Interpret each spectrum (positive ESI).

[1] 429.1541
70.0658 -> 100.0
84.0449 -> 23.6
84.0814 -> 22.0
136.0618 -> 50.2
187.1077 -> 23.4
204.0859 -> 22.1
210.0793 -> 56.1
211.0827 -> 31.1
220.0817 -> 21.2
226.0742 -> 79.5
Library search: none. No confident formula. Mass differences fit C8H13NO5 to 226.0742. Low-mass fragments fit 136.0618 C5H6N5+, 84.0814 C5H10N+, 84.0449 C4H6NO+. Possible markers: 136.0618 (protonated adenine), 84.0814 (lysine or pipecolate immonium), 84.0449 (glutamate or glutamine fragment). tR 103 s.

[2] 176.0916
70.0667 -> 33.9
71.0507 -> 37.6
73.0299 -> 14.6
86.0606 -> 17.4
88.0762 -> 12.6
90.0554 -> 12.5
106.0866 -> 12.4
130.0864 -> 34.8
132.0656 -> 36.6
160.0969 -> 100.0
Ion C7H14NO4+, likely [M+H]+ of C7H13NO4; structure open. tR 110 s.

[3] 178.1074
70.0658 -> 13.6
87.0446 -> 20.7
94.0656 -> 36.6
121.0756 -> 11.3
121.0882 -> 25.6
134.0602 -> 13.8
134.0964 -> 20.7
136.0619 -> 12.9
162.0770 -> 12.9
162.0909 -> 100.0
Tentative composition C7H16NO4+. Much of the strong signal is not assigned to this ion. tR 106 s.

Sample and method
Source: Streptomyces clavuligerus
Study design: Streptomyces clavuligerus wild type and strains overexpressing frr, rpsL or rpsL variants (K88E, L90K, R94G) were grown on solid media and extracted with methanol or ethyl acetate. Untargeted LC-MS/MS and molecular networking were used to find specialized metabolites, including ones from silent gene clusters.
Run details: strain: ATCC 27064
Data set: Streptomyces clavuligerus Lab
Repository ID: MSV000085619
